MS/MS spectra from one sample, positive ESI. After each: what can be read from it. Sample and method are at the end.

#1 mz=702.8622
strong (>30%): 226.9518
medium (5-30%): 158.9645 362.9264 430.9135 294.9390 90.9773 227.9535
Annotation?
Probably not a sample metabolite as such: salt cluster ion, C7H14O21P2Na9+. A better scan would help confirm this. Observed at 12.2 min.

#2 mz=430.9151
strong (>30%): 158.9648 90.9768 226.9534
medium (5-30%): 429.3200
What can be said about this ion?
Probably not a sample metabolite as such: salt cluster ion, C6H6O12Na7+. Observed at 11.8 min.

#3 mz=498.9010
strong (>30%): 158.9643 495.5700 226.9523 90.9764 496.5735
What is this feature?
Likely inorganic or metal-containing ion. Observed at 12.1 min.

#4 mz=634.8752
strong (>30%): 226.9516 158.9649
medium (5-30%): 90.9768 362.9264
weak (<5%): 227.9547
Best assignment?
Likely inorganic or metal-containing ion. Observed at 12.1 min.

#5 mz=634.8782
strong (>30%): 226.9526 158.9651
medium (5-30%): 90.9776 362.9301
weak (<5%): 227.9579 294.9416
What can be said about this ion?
Likely inorganic or metal-containing ion. Observed at 11.6 min.

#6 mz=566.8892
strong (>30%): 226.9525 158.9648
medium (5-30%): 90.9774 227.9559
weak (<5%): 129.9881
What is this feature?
Likely inorganic or metal-containing ion. Observed at 11.9 min.

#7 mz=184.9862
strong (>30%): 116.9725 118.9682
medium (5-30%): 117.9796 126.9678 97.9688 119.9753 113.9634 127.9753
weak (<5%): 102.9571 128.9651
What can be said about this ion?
Likely inorganic or metal-containing ion. Observed at 12.3 min.

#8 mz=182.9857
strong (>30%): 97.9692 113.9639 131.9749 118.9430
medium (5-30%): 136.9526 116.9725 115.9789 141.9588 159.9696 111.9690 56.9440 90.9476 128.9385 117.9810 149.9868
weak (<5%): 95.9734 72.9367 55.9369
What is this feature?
Likely inorganic or metal-containing ion. Observed at 12.4 min.

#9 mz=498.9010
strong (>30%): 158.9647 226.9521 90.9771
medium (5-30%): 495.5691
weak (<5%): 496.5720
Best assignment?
Probably not a sample metabolite as such: salt cluster ion, C7H3O10F6Na6+. Observed at 12.2 min.

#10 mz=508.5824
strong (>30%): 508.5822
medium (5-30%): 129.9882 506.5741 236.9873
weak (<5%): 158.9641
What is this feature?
Likely inorganic or metal-containing ion. A better scan would help confirm this. Observed at 11.7 min.

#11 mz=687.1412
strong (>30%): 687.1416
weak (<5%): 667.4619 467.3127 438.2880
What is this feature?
Likely inorganic or metal-containing ion. A better scan would help confirm this. Observed at 11.5 min.

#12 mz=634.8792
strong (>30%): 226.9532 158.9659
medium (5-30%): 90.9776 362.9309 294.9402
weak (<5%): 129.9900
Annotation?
Likely inorganic or metal-containing ion. Observed at 11.5 min.

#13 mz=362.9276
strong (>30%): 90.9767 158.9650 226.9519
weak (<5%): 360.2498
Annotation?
Likely inorganic or metal-containing ion. Observed at 11.8 min.

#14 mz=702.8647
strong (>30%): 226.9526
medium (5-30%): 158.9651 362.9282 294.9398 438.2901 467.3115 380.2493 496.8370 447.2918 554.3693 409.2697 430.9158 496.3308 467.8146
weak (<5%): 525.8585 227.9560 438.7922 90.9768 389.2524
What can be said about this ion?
Probably not a sample metabolite as such: salt cluster ion, C7H14O21P2Na9+. Observed at 11.9 min.

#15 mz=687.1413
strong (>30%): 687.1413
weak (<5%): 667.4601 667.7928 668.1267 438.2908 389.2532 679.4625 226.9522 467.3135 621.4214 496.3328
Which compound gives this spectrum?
Likely inorganic or metal-containing ion. A better scan would help confirm this. Observed at 11.5 min.

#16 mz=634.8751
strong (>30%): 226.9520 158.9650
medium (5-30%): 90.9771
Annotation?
Likely inorganic or metal-containing ion. Observed at 12.2 min.

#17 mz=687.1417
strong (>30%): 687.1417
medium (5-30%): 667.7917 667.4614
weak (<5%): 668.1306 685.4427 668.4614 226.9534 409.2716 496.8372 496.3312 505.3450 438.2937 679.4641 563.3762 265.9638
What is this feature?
Likely inorganic or metal-containing ion. A better scan would help confirm this. Observed at 11.5 min.

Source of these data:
Sample origin: Homo sapiens
Instrument: impact
Run details: method: C18 reverse phase, positive ESI, Bruker Maxis Impact; extract: methanol-water (1:1); clinical group: healthy; material: feces
Data set: SEED Grants - - Fecal
Tags: GNPS, SEED Grants, Metabolomics, Fecal
MassIVE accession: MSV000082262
